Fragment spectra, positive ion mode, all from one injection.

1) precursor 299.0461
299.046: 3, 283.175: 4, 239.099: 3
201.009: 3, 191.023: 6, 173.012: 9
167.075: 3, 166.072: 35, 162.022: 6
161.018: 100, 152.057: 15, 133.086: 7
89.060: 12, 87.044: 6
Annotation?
Small ions: 89.060 C4H9O2+, 87.044 C4H7O2+. Eluted at 0.5 min.

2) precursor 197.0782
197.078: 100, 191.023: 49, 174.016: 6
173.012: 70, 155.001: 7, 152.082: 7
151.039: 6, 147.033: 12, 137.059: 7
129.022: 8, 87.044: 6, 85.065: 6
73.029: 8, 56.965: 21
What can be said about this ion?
Best ion formula, uncertain: C8H14NaO4+. A better scan would help confirm this. Much of the strong signal is not assigned to this ion. Eluted at 0.5 min.

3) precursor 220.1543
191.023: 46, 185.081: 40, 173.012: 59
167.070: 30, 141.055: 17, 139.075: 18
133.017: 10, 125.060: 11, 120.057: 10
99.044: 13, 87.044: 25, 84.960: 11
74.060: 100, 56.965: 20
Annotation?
The ion is C10H22NO4+. A better scan would help confirm this. Much of the strong signal is not assigned to this ion. Eluted at 0.5 min.

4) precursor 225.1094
225.110: 100 <precursor>, 200.972: 4, 191.091: 3
177.956: 3, 166.055: 4, 165.053: 43 <C7H10NaO3+ loss of C3H8O>
155.975: 3, 113.964: 3, 103.039: 3 <C4H7O3+ loss of C6H11NaO>
99.044: 4 <C5H7O2+ loss of C5H11NaO2>, 93.070: 6 <C7H9+ loss of C3H9NaO4>, 87.044: 3 <C4H7O2+ loss of C6H11NaO2>
79.054: 3 <C6H7+ loss of C4H11NaO4>, 58.066: 2
Identity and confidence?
C10H18NaO4+; most likely C10H18O4 as [M+Na]+. No structure assigned. Confidence 0.80. Eluted at 0.5 min.

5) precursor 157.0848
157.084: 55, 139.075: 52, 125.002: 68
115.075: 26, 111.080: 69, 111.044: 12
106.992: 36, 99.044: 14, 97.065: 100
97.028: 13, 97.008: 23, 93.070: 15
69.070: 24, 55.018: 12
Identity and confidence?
Neutral losses: H2O to 139.075, C2H2O to 115.075, CH2O2 to 111.080, C2H4O2 to 97.065. Small ions: 115.075 C6H11O2+, 111.080 C7H11O+, 111.044 C6H7O2+, 99.044 C5H7O2+, 97.065 C6H9O+, 97.028 C5H5O2+, 93.070 C7H9+, 69.070 C5H9+, 55.018 C3H3O+. Eluted at 0.5 min.

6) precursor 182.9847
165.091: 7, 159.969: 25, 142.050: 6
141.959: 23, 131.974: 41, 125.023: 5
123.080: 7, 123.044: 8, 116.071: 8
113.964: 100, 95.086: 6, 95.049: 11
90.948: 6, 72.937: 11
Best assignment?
Reads as iron adduct ion (FeC5H7N2O2+). Confidence 0.93. Eluted at 0.5 min.

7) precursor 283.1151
283.114: 100 <precursor>, 261.004: 3, 239.149: 28
223.092: 9, 177.112: 4 <C8H17O4+ loss of C4H3NaO2>, 152.055: 3
151.061: 44, 150.077: 9, 137.046: 24
133.086: 36 <C6H13O3+ loss of C6H7NaO3>, 89.060: 80 <C4H9O2+ loss of C8H11NaO4>, 87.044: 7 <C4H7O2+ loss of C8H13NaO4>
73.029: 13 <C3H5O2+>, 70.065: 6
Best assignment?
Best ion formula, uncertain: C12H20NaO6+. A better scan would help confirm this. Confidence 0.81. Eluted at 0.5 min.

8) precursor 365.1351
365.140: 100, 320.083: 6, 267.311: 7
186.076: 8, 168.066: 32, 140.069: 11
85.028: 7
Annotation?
Small ions: 168.066 C8H10NO3+, 85.028 C4H5O2+. Eluted at 0.6 min.

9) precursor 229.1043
203.060: 35, 197.081: 36, 173.081: 100 <C8H13O4+ loss of CH5NaO>
171.064: 30, 168.011: 29, 167.107: 43
153.055: 41, 127.075: 29 <C7H11O2+ loss of C2H7NaO3>, 111.044: 29 <C6H7O2+ loss of C3H11NaO3>
109.065: 29 <C7H9O+ loss of C2H9NaO4>, 101.023: 31 <C4H5O3+ loss of C5H13NaO2>, 99.044: 31 <C5H7O2+ loss of C4H11NaO3>
85.065: 31 <C5H9O+ loss of C4H9NaO4>, 85.028: 35 <C4H5O2+ loss of C5H13NaO3>
Identity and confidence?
C9H18NaO5+; most likely C9H18O5 as [M+Na]+. No structure assigned. A better scan would help confirm this. Confidence 0.87. Eluted at 0.6 min.

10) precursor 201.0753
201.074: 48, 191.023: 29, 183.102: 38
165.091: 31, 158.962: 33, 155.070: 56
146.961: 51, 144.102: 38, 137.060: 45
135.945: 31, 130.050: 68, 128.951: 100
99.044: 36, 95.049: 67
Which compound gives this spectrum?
The ion is C9H13O5+. Another ion of the same compound would help confirm this. Much of the strong signal is not assigned to this ion. Eluted at 0.6 min.

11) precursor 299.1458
299.146: 100 <precursor>, 283.175: 20, 259.047: 4
231.054: 4, 181.050: 10, 177.113: 5 <C8H17O4+ loss of C5H7NaO2>
166.073: 21, 163.038: 4, 152.057: 6
133.086: 21 <C6H13O3+ loss of C7H11NaO3>, 109.065: 3 <C7H9O+ loss of C6H15NaO5>, 95.086: 3 <C7H11+>
89.060: 56 <C4H9O2+>, 87.044: 29 <C4H7O2+>
Best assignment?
Best ion formula, uncertain: C13H24NaO6+. A better scan would help confirm this. Confidence 0.81. Eluted at 0.6 min.

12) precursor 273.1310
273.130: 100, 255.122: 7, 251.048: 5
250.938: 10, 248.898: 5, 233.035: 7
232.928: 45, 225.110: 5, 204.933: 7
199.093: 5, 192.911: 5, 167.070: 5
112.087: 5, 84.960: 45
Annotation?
The ion is C11H22NaO6+. A better scan would help confirm this. Eluted at 0.6 min.

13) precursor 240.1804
196.126: 11, 195.123: 100 <C8H19O5+ loss of C2H7N>, 179.068: 4
177.112: 7 <C8H17O4+ loss of C2H9NO>, 163.075: 15, 151.097: 5 <C6H15O4+ from *OCCOCCOCCO>
134.089: 3, 133.086: 35, 107.070: 6 <C4H11O3+ from *OCCOCCO>
105.034: 18, 90.063: 3, 89.060: 69 <C4H9O2+ loss of C6H17NO3>
73.029: 4, 59.050: 8 <C3H7O+ loss of C7H19NO4>
Annotation?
Likely 3,6,9,12-Tetraoxatetradecan-1-ol, CCOCCOCCOCCOCCO (C10H22O5, [M+NH4]+). Class: Organooxygen compounds. Confidence 0.72. Eluted at 0.6 min.
Candidates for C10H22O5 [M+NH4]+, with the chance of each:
3,6,9,12-Tetraoxatetradecan-1-ol, CCOCCOCCOCCOCCO 0.72
none of these 0.28

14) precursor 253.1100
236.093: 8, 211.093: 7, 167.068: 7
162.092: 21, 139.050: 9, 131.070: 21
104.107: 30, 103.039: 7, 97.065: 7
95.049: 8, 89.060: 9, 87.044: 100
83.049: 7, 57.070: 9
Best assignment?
Small ions: 131.070 C6H11O3+, 103.039 C4H7O3+, 97.065 C6H9O+, 95.049 C6H7O+, 89.060 C4H9O2+, 87.044 C4H7O2+, 83.049 C5H7O+, 57.070 C4H9+. Eluted at 0.6 min.

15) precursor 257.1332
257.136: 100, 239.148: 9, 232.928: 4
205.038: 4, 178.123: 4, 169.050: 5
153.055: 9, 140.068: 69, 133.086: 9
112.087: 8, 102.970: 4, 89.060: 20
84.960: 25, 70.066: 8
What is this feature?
Small ions: 89.060 C4H9O2+, 70.066 C4H8N+. Often a marker: 89.060 (polyethylene glycol unit); isomers are possible. Eluted at 0.6 min.

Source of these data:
Species: Homo sapiens
Acquired on: Q Exactive
Sample metadata: method: C18 reverse phase, positive ESI, Q Exactive; time: day 3; extract: ethanol-water (9:1); material: oral cavity swab
MassIVE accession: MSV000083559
